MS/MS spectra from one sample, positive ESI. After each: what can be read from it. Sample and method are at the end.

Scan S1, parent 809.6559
tall at m/z 184.074 [C5H15NO4P+].
medium at m/z 124.035, 164.925, 184.104, 238.079, 241.900, 242.937, 339.289 [C21H39O3+], 341.170, 342.868, 359.812, 385.210, 396.298, 400.241, 441.326, 444.434, 750.669, 777.709.
Annotation: Best ion formula, uncertain: C47H90N2O6P+. This scan alone may not settle the call. Retention 8.8 min.

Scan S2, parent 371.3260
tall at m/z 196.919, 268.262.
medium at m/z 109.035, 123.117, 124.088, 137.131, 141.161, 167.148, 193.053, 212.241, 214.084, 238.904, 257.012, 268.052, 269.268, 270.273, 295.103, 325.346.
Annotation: Best ion formula, uncertain: C21H43N2O3+. This scan alone may not settle the call. Much of the strong signal is not assigned to this ion. Retention 13.2 min.

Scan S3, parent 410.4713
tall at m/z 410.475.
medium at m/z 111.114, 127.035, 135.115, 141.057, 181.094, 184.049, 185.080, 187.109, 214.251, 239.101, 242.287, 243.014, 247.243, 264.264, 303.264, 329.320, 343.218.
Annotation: Best ion formula, uncertain: C28H60N+. Retention 8.4 min.

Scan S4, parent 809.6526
tall at m/z 184.072 [C5H15NO4P+], 331.215.
medium at m/z 206.068, 264.271, 293.697, 295.198, 313.204, 332.221, 348.155 [C15H27NO6P+], 533.022, 551.433, 552.513 [C38H66NO+], 555.484, 569.439, 571.482, 573.472 [C32H66N2O4P+], 750.578 [C44H81NO6P+ loss of C3H9N], 809.657 [C47H90N2O6P+ precursor].
Annotation: A weak lead: SM 42:4;O2, C47H89N2O6P, [M+H]+. Retention 8.2 min.

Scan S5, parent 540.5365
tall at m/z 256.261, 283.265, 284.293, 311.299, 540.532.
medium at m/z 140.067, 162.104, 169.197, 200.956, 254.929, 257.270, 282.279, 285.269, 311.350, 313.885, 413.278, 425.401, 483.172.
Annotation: Best ion formula, uncertain: C34H70NO3+. Retention 9.3 min.

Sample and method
MS platform: maXis
Run type: blank
Dataset: WinCF pH Experiments
Repository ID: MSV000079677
